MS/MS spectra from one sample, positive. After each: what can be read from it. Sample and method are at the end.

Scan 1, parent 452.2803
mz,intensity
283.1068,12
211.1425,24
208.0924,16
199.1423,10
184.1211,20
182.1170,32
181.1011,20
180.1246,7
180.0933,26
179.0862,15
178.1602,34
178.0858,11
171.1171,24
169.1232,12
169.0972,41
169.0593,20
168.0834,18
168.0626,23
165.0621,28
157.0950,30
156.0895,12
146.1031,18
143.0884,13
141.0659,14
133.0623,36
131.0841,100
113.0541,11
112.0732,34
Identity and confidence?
Small ions: 171.1171 C13H15+, 169.1232 C10H17O2+. Formula: undetermined. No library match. Observed at 2.9 min.

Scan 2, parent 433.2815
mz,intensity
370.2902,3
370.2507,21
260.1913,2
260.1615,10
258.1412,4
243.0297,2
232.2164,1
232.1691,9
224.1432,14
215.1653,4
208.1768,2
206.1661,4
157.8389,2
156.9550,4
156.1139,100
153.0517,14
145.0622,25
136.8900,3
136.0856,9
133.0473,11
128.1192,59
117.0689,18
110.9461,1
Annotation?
Ion formula probably C23H37N4O4+. This scan alone may not settle the call. Observed at 2.9 min.

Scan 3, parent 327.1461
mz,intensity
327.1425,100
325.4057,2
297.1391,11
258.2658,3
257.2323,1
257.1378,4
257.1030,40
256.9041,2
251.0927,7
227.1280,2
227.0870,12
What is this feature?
Ion formula probably C17H19N4O3+. This scan alone may not settle the call. Observed at 2.0 min.
Chance of each structure for C17H18N4O3 [M+H]+: 0.08 Neolymphostinol A, CC(C)C(=O)Nc1cc(=N)c2ncc3cc(C(=O)CCO)[nH]c1c32 | 0.05 CCCC(=O)Nc1cc(N)c2c3c(cc(C(=O)CCO)nc13)C=N2 | 0.87 none of these

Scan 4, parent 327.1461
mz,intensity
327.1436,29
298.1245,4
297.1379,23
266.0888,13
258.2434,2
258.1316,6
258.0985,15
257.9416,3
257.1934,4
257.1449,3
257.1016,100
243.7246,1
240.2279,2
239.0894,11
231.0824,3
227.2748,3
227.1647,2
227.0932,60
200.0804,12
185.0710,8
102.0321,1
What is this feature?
Fragment formulas: 257.1016 C13H13N4O2+, 227.0932 C12H11N4O+, 200.0804 C11H10N3O+, 185.0710 C11H9N2O+. Ion formula probably C17H19N4O3+. Observed at 2.1 min.
Chance of each structure for C17H18N4O3 [M+H]+: 0.13 Neolymphostinol A, CC(C)C(=O)Nc1cc(=N)c2ncc3cc(C(=O)CCO)[nH]c1c32 | 0.10 CC(C)C(=O)Nc1cc(N)c2c3c(cc(C(=O)CCO)nc13)C=N2 | 0.08 CCCC(=O)Nc1cc(N)c2c3c(cc(C(=O)CCO)nc13)C=N2 | 0.69 none of these

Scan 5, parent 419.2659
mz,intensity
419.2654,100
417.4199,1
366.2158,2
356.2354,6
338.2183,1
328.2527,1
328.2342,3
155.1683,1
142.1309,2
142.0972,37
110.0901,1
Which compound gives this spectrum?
Likely formula C22H34N4O4 ([M+H]+, ion C22H35N4O4+). Class: Carboxylic acids and derivatives. This scan alone may not settle the call. Observed at 2.7 min.

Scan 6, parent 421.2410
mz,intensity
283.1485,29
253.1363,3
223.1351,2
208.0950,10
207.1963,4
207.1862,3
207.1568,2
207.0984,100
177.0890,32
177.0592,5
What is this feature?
Likely COCOCN(COC)c1nc(N(COC)COC)nc(N(COC)COC)n1 (C16H32N6O7, [M+H]+). Class: Organonitrogen compounds. Observed at 2.9 min.
Chance of each structure for C16H32N6O7 [M+H]+: 0.74 COCOCN(COC)c1nc(N(COC)COC)nc(N(COC)COC)n1 | 0.26 none of these

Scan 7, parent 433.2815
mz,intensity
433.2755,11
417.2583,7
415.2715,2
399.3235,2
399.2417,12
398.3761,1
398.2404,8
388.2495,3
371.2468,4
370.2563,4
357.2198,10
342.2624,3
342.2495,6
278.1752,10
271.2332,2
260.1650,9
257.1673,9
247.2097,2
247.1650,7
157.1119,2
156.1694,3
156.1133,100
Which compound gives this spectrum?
Main product ions: 398.2404 C23H32N3O3+, 278.1752 C16H24NO3+, 260.1650 C16H22NO2+, 156.1133 C7H14N3O+. Ion formula probably C23H37N4O4+. Observed at 2.9 min.

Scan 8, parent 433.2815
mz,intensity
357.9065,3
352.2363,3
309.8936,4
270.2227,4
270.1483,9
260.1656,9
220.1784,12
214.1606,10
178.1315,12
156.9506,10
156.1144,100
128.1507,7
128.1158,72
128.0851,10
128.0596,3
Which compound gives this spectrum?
Ion formula probably C23H37N4O4+. This scan alone may not settle the call. Observed at 2.9 min.

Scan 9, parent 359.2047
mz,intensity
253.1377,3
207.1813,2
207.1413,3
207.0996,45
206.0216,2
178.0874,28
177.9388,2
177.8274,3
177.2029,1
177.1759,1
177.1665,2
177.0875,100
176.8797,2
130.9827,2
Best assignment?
The ion is C14H27N6O5+. Class: Organonitrogen compounds. Observed at 2.8 min.
Chance of each structure for C14H28N6O6 [M+H-H2O]+: 0.30 COCN(CO)c1nc(N(COC)COC)nc(N(COC)COC)n1 | 0.70 none of these

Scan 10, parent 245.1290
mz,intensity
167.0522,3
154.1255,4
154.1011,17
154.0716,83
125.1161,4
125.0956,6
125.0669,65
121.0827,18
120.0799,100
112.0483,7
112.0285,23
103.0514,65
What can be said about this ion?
The ion is C14H17N2O2+. This scan alone may not settle the call. Some main peaks are unassigned, so the spectrum may be mixed. Observed at 2.0 min.

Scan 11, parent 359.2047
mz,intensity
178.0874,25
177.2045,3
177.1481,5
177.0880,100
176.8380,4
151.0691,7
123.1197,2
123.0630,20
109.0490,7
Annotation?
The ion is C14H27N6O5+. Class: Organonitrogen compounds. This scan alone may not settle the call. Observed at 2.8 min.
Chance of each structure for C14H28N6O6 [M+H-H2O]+: 0.30 COCN(CO)c1nc(N(COC)COC)nc(N(COC)COC)n1 | 0.70 none of these

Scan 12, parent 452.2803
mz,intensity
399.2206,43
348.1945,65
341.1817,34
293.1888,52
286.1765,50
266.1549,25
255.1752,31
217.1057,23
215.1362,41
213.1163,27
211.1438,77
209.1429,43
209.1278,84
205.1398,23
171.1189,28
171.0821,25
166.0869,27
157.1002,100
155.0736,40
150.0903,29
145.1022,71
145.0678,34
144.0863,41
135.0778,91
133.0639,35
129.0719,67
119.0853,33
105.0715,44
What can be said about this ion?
Small ions: 119.0853 C9H11+. Formula: undetermined. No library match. Observed at 2.9 min.

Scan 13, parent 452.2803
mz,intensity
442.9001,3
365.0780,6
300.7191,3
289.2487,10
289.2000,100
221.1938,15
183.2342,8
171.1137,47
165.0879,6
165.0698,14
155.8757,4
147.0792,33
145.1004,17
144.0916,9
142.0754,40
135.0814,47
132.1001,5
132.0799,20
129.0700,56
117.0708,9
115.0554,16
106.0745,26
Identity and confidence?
Small ions: 145.1004 C11H13+, 135.0814 C9H11O+, 129.0700 C10H9+, 117.0708 C9H9+. Formula: undetermined. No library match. Observed at 2.9 min.

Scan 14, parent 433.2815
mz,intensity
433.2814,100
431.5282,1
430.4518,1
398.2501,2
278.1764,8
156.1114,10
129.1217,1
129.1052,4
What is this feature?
Ion formula probably C23H37N4O4+. This scan alone may not settle the call. Observed at 2.9 min.

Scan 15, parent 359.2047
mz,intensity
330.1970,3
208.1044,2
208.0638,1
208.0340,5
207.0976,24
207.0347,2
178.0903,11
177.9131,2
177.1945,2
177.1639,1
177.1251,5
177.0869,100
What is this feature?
The ion is C14H27N6O5+. Class: Organonitrogen compounds. This scan alone may not settle the call. Observed at 2.8 min.
Chance of each structure for C14H28N6O6 [M+H-H2O]+: 0.30 COCN(CO)c1nc(N(COC)COC)nc(N(COC)COC)n1 | 0.70 none of these

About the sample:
Source: Salinispora goodfellowii
MS platform: 6520 Quadrupole Time-of-Flight LC/MS
Medium: A1 medium
Strain: CNY_666
Extract: ethyl acetate
Time: day 12
Setting: isolation site: Madeira Islands
Title: Salinispora chemotyping project
